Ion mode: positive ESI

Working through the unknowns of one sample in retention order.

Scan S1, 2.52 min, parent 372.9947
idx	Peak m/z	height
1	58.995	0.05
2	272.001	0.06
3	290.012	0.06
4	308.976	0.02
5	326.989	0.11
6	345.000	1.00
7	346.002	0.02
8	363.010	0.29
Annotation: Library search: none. Ranked ion formulas (unconfirmed): C16H9N2O5S2+ 0.30. Neutral losses: CO to 345.000, CH2O2 to 326.989.

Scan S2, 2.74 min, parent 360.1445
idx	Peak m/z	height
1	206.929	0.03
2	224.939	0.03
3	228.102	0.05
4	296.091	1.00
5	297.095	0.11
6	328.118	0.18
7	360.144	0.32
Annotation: Likely metal adduct ion.

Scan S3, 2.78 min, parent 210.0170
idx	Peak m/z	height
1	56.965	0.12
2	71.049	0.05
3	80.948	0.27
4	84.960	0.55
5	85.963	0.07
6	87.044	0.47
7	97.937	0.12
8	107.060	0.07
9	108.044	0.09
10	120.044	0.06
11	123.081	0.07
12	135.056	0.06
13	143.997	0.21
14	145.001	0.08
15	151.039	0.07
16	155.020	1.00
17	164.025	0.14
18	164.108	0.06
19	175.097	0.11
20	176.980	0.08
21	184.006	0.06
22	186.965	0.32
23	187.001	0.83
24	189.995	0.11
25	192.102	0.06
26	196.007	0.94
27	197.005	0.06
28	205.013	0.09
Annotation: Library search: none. No confident formula.

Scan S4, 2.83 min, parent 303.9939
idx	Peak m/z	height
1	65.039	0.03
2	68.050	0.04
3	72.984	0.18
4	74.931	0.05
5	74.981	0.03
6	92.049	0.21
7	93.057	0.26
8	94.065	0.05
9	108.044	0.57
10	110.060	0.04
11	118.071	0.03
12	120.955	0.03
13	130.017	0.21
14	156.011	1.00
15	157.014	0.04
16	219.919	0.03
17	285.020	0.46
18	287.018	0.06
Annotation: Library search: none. No confident formula.

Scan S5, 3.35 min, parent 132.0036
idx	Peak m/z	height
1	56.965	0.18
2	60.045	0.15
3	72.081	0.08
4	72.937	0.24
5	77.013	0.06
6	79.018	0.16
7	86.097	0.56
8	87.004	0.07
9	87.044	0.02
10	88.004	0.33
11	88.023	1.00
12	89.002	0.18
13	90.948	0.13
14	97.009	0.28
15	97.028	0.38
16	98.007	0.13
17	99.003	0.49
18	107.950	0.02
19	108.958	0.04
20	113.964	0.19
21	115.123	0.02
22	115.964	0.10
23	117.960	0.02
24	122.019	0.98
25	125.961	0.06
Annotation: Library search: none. No confident formula.

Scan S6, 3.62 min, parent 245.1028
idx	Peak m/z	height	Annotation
1	57.995	0.02
2	93.087	0.02
3	108.044	0.02	C6H6NO+ (loss of C6H7N3O)
4	156.012	0.03
5	173.058	0.42	C9H7N3O+•
6	202.033	0.03
7	230.081	0.21	C11H10N4O2+•
8	245.103	1.00	C12H13N4O2+ (precursor)
Annotation: Best ion formula, uncertain: C12H13N4O2+.

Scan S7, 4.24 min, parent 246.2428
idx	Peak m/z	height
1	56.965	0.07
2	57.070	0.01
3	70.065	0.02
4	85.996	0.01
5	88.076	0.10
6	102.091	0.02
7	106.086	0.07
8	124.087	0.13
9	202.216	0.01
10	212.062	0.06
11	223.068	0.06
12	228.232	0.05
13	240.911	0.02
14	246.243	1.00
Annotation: Composition C14H32NO2+; not identified further.

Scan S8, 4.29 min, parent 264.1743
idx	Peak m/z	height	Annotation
1	64.890	0.02
2	70.065	0.11	C4H8N+ (loss of C15H14)
3	91.054	0.82	C7H7+ benzyl/tropylium
4	92.058	0.03
5	105.070	0.60	C8H9+ (loss of C11H13N)
6	106.073	0.03
7	117.070	0.57	C9H9+ (loss of C10H13N)
8	118.073	0.03
9	129.070	0.03
10	149.848	0.02
11	155.085	0.18	C12H11+ (loss of C7H11N)
12	178.078	0.03
13	179.085	0.04	C14H11+ (loss of C5H11N)
14	191.086	0.23	C15H11+ (loss of C4H11N)
15	205.102	0.13	C16H13+ (*C=C1c2ccccc2CCc2ccccc21)
16	207.136	0.07
17	218.109	0.15	C17H14+•
18	233.133	0.92	C18H17+ (loss of CH5N)
19	233.155	0.04
20	234.136	0.15
21	240.910	0.08
22	264.175	1.00	C19H22N+ (precursor)
Annotation: Likely Nortriptyline, CNCCC=C1c2ccccc2CCc2ccccc21 (C19H21N, [M+H]+).
Candidates for C19H21N [M+H]+, with the chance of each: Nortriptyline, CNCCC=C1c2ccccc2CCc2ccccc21 75%; something else 25%

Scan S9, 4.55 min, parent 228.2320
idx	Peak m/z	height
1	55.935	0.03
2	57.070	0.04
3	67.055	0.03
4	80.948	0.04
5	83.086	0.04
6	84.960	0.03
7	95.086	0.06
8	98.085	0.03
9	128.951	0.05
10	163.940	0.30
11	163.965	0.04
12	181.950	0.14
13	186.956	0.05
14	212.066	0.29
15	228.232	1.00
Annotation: Likely inorganic or metal-containing ion. A better scan would help confirm this.

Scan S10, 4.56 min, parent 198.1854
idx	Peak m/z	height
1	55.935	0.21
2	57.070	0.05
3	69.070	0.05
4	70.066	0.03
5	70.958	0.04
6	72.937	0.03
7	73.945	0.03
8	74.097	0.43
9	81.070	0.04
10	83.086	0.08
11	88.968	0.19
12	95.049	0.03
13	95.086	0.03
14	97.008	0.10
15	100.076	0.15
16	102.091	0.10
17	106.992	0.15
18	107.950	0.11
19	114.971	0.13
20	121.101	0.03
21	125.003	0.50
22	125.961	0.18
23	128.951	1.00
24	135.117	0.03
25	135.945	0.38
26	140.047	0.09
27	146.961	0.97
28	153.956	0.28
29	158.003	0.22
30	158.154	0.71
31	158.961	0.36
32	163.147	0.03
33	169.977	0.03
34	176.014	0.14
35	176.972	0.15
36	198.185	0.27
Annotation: Composition C12H24NO+; not identified further. A better scan would help confirm this. Some main peaks are unassigned, so the spectrum may be mixed.

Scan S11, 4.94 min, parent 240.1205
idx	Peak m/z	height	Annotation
1	57.071	0.05	C4H9+ (loss of C6H10NNaO4)
2	73.029	0.04	C3H5O2+ (loss of C7H14NNaO2)
3	81.070	0.06	C6H9+ (loss of C4H10NNaO4)
4	83.086	0.04	C6H11+ (loss of C4H8NNaO4)
5	84.960	0.05
6	85.083	0.03
7	89.060	0.41	C4H9O2+ (loss of C6H10NNaO2)
8	89.965	0.03
9	95.086	0.05	C7H11+ (loss of C3H8NNaO4)
10	121.101	0.05	C9H13+ (loss of CH6NNaO4)
11	133.086	0.17	C6H13O3+ (loss of C4H6NNaO)
12	140.068	0.05	C5H11NNaO2+ (loss of C5H8O2)
13	152.116	0.03
14	183.989	0.04
15	195.123	0.08
16	199.997	0.04
17	240.121	1.00	C10H19NNaO4+ (precursor)
Annotation: Best ion formula, uncertain: C10H19NNaO4+.

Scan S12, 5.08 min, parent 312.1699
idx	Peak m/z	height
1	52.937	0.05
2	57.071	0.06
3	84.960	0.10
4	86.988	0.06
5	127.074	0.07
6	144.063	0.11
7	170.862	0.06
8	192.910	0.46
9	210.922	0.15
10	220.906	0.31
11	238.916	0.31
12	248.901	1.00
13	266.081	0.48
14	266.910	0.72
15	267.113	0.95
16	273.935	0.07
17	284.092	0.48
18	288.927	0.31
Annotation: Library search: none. No confident formula. Neutral losses: C2H7N to 267.113.

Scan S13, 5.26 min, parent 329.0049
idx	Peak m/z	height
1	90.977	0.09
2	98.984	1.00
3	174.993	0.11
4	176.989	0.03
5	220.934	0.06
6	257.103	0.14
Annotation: Likely inorganic or metal-containing ion.

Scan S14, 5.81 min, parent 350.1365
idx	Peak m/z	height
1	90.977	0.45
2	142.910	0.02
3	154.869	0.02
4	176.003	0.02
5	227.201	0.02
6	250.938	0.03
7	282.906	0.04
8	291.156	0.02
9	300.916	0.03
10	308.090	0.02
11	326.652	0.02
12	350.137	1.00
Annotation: Composition C19H21NNaO4+; not identified further. This ion alone may not settle the call.

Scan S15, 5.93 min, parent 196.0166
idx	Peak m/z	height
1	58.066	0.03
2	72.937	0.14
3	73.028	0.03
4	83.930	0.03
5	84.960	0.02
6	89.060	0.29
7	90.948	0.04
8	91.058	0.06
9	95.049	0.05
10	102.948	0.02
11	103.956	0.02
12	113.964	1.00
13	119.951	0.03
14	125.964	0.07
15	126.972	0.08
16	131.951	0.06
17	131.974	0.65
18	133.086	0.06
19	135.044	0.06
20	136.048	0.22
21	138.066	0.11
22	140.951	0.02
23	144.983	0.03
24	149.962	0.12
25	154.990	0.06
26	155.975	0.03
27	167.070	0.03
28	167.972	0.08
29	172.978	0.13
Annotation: Likely inorganic or metal-containing ion.

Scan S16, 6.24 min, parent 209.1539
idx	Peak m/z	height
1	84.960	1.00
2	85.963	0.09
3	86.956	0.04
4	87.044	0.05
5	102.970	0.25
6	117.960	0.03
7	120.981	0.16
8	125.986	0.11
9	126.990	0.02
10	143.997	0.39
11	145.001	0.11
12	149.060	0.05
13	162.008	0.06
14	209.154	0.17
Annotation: Best ion formula, uncertain: C13H21O2+. The call may need more than this one scan. Some main peaks are unassigned, so the spectrum may be mixed.
